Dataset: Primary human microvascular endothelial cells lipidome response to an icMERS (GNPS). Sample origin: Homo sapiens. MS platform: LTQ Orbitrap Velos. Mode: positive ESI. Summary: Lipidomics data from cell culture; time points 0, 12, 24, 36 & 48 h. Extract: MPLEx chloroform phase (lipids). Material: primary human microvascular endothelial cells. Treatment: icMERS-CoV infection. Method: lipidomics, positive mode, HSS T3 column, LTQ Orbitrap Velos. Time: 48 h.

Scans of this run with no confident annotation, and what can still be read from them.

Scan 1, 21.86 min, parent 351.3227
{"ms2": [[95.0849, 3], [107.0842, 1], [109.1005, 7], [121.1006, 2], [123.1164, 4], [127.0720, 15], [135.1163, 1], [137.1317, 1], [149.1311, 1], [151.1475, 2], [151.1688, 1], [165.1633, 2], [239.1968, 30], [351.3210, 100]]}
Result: Fragments with one fitting formula: 151.1475 C11H19+, 123.1164 C9H15+, 121.1006 C9H13+, 109.1005 C8H13+, 95.0849 C7H11+.

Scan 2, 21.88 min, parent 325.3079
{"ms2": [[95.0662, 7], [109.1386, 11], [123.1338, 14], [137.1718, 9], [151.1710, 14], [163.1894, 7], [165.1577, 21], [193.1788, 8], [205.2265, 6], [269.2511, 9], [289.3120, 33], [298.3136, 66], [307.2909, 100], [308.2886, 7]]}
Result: Composition C21H41O2+; not identified further. This scan alone may not settle the call. Some main peaks are unassigned, so the spectrum may be mixed.

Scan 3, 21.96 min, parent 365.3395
{"ms2": [[95.0849, 35, "C7H11+"], [97.1003, 16, "C7H13+"], [109.1006, 62, "C8H13+"], [111.1164, 21, "C8H15+"], [121.1008, 13, "C9H13+"], [123.1164, 100, "C9H15+"], [137.1320, 35, "C10H17+"], [149.1318, 20, "C11H17+"], [151.1476, 34, "C11H19+"], [165.1632, 23, "C12H21+"], [191.1788, 15, "C14H23+"], [309.1796, 24], [347.2949, 39], [347.3224, 33]]}
Result: Ion C24H45O2+, likely [M+H]+ of C24H44O2; structure open. Confidence 0.78.

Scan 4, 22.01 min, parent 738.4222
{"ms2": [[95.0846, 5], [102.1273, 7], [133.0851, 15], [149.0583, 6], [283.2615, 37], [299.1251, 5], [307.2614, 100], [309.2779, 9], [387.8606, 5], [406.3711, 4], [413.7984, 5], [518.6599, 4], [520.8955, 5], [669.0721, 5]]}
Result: Fragments with one fitting formula: 133.0851 C6H13O3+, 102.1273 C6H16N+.

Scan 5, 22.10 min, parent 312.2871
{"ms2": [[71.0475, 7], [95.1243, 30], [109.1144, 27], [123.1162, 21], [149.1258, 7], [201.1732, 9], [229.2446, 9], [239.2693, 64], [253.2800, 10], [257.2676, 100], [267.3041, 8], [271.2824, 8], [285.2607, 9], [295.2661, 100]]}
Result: Tentative composition C19H38NO2+.

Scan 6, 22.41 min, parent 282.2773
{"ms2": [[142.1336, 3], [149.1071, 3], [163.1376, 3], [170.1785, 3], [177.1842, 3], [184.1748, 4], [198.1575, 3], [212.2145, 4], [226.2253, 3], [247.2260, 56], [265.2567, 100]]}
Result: Tentative composition C18H36NO+. Some main peaks are unassigned, so the spectrum may be mixed.

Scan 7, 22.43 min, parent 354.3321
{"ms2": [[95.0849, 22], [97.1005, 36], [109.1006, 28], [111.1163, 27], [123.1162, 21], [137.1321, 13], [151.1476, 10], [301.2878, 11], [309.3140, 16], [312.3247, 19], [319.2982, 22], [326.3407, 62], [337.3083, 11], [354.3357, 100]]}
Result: Fragments with one fitting formula: 151.1476 C11H19+, 137.1321 C10H17+, 123.1162 C9H15+, 111.1163 C8H15+, 109.1006 C8H13+, 97.1005 C7H13+, 95.0849 C7H11+.

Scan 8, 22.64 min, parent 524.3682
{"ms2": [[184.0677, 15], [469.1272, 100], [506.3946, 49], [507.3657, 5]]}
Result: Composition C26H55NO7P+; not identified further. Some main peaks are unassigned, so the spectrum may be mixed.

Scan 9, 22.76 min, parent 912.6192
{"ms2": [[99.0434, 3], [133.0852, 7, "C6H13O3+"], [155.0696, 3], [171.1372, 25, "C10H19O2+"], [227.1996, 28, "C14H27O2+"], [309.2772, 100, "C20H37O2+"], [340.0033, 4]]}
Result: Ion C46H90NO16+, likely [M+NH4]+ of C46H86O16; structure open. Confidence 0.82.
Possible structures for C46H86O16 [M+NH4]+ (probability): CCCCCCCCC=CCCCCCCCC(=O)OCCOCCOCCOCCOCCOCCOCCOCCOCCOCCOCCOC(=O)CCCCC(=O)O (in silico) 0.16; something else 0.84

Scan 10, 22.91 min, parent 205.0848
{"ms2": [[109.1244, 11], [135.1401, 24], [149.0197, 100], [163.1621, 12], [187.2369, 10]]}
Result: Ion C12H13O3+, likely [M+H]+ of C12H12O3; structure open. Some main peaks are unassigned, so the spectrum may be mixed.

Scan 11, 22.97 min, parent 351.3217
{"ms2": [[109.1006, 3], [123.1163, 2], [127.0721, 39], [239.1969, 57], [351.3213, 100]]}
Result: Fragments with one fitting formula: 109.1006 C8H13+. Formula candidates: C21H44NaO2+ (100% of fragment height).

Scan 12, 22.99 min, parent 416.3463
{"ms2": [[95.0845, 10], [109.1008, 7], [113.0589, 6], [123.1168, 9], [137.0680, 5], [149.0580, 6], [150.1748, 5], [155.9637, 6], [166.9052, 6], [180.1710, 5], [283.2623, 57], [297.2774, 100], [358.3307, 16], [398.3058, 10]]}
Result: Fragments with one fitting formula: 123.1168 C9H15+, 109.1008 C8H13+, 95.0845 C7H11+. Formula candidates: C22H46N3O4+ (65% of fragment height).

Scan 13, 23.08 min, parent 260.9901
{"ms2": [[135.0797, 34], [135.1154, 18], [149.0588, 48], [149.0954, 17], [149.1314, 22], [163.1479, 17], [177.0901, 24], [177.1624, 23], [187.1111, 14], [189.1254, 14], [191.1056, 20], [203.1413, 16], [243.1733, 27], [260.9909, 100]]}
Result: Not annotated.

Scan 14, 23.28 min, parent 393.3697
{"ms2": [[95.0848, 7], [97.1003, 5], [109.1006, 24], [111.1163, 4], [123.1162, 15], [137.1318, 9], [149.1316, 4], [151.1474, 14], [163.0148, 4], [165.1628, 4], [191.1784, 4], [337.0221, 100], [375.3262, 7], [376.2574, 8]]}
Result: Tentative composition C26H49O2+. This scan alone may not settle the call.

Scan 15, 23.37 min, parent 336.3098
{"ms2": [[95.0848, 4, "C7H11+"], [109.1005, 3], [112.0611, 100], [224.1860, 57, "C11H22N5+"], [301.2881, 4], [319.2979, 5], [336.3102, 54, "C19H38N5+ precursor"]]}
Result: Tentatively CC(C)(C)CC(C)(C)Nc1ncnc(NC(C)(C)CC(C)(C)C)n1 (C19H37N5, [M+H]+). Likely class: Triazines. Confidence 0.53.
Possible structures for C19H37N5 [M+H]+ (probability): CC(C)(C)CC(C)(C)Nc1ncnc(NC(C)(C)CC(C)(C)C)n1 0.53; 2-N,4-N-bis(2-ethylhexyl)-1,3,5-triazine-2,4-diamine, CCCCC(CC)CNc1ncnc(NCC(CC)CCCC)n1 0.06; CCC(C)(C)C(C)(C)Nc1ncnc(NC(C)(C)C(C)(C)CC)n1 0.04; something else 0.37

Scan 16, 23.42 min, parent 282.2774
{"ms2": [[95.0848, 6, "C7H11+"], [97.1005, 11, "C7H13+"], [109.1006, 6, "C8H13+"], [111.1162, 9, "C8H15+"], [114.0907, 9, "C6H12NO+"], [121.1005, 6, "C9H13+"], [128.1065, 8, "C7H14NO+"], [135.1163, 10, "C10H15+"], [142.1221, 5, "C8H16NO+"], [149.1318, 8, "C11H17+"], [163.1474, 6], [247.2411, 29, "C18H31+ (H2O + NH3 lost)"], [265.2514, 27, "C18H33O+ (NH3 lost)"], [282.2780, 100, "C18H36NO+ precursor"]]}
Result: Tentatively the lipid FA 18:1 amide (C18H35NO, [M+H]+). Confidence 0.53.

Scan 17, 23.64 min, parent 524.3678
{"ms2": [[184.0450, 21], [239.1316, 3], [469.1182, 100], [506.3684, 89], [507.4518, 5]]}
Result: Composition C26H55NO7P+; not identified further. Some main peaks are unassigned, so the spectrum may be mixed.

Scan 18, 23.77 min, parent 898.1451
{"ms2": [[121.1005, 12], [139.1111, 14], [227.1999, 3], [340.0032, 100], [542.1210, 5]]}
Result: Fragments with one fitting formula: 139.1111 C9H15O+, 121.1005 C9H13+.

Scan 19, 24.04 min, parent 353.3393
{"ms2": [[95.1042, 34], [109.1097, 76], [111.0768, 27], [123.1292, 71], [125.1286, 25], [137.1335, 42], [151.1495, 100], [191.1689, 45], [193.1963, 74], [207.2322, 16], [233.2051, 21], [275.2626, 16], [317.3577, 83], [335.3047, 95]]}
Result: Composition C23H45O2+; not identified further. This scan alone may not settle the call. Some main peaks are unassigned, so the spectrum may be mixed.

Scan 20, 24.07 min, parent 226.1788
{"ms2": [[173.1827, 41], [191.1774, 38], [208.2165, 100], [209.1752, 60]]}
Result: Tentative composition C13H24NO2+. Some main peaks are unassigned, so the spectrum may be mixed.

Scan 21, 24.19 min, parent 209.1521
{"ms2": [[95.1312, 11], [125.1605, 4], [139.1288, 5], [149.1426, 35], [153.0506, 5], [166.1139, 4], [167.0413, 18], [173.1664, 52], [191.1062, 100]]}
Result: Composition C13H21O2+; not identified further. This scan alone may not settle the call. Some main peaks are unassigned, so the spectrum may be mixed.

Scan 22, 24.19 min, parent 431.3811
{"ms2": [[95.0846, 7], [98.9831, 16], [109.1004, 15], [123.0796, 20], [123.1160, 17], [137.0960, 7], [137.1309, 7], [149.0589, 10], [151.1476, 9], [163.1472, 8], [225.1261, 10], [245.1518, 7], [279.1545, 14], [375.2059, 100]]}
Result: Fragments with one fitting formula: 163.1472 C12H19+, 151.1476 C11H19+, 137.0960 C9H13O+, 123.1160 C9H15+, 123.0796 C8H11O+, 109.1004 C8H13+, 95.0846 C7H11+.

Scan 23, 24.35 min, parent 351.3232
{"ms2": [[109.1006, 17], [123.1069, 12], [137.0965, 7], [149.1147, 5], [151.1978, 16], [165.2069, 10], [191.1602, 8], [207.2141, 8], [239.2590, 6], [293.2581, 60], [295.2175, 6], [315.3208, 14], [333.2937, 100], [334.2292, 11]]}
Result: Composition C23H43O2+; not identified further. This scan alone may not settle the call. Some main peaks are unassigned, so the spectrum may be mixed.

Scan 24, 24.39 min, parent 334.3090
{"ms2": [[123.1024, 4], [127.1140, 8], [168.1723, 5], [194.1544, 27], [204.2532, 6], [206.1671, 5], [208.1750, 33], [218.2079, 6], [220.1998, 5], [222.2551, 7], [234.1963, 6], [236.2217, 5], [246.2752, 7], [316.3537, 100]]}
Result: Composition C22H40NO+; not identified further. This scan alone may not settle the call. Some main peaks are unassigned, so the spectrum may be mixed.

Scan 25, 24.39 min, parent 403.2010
{"ms2": [[109.1007, 2], [149.0590, 3], [283.2620, 3], [291.0768, 24, "C15H16O4P+"], [347.1390, 77, "C19H24O4P+ (C4H8 lost)"], [403.2016, 100, "C23H32O4P+ precursor"]]}
Result: Tentative composition C23H32O4P+. Confidence 0.67.
Possible structures for C23H31O4P [M+H]+ (probability): Cc1cc2c(c(C(C)(C)C)c1)OP(=O)(O)Oc1c(cc(C)cc1C(C)(C)C)C2 0.46; something else 0.54

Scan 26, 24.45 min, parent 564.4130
{"ms2": [[309.2775, 12, "C20H37O2+"], [396.2991, 2], [424.2942, 6, "C26H38N3O2+"], [480.3567, 52, "C30H46N3O2+ (C5H8O lost)"], [508.3514, 24, "C31H46N3O3+ (C4H8 lost)"], [546.4042, 2], [564.4138, 100, "C35H54N3O3+ precursor"]]}
Result: Tentative composition C35H54N3O3+. Confidence 0.52.

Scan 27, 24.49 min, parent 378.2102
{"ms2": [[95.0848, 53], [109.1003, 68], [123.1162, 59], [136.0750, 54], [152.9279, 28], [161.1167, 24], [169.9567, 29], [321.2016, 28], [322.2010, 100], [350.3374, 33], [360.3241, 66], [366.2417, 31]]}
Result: Fragments with one fitting formula: 161.1167 C8H17O3+, 136.0750 C8H10NO+, 123.1162 C9H15+, 109.1003 C8H13+, 95.0848 C7H11+.

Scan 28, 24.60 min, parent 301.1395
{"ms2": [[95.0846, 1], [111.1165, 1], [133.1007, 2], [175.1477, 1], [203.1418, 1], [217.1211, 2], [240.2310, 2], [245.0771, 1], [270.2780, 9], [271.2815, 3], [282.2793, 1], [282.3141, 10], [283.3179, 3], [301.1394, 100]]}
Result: Tentative composition C16H22NaO4+. This spectrum alone may not be enough to confirm it.

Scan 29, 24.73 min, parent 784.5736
{"ms2": [[133.0851, 8, "C6H13O3+"], [171.1372, 24, "C10H19O2+"], [184.0725, 6], [199.1682, 3], [227.1994, 25, "C14H27O2+"], [309.2771, 100, "C20H37O2+"]]}
Result: Ion C40H82NO13+, likely [M+NH4]+ of C40H78O13; structure open. Confidence 0.80.
Possible structures for C40H78O13 [M+NH4]+ (probability): CCCCCCCCC=CCCCCCCCC(=O)OCCOCCOCCOCCOCCOCCOCCOCCOCCOCCOCCO (in silico) 0.18; something else 0.82
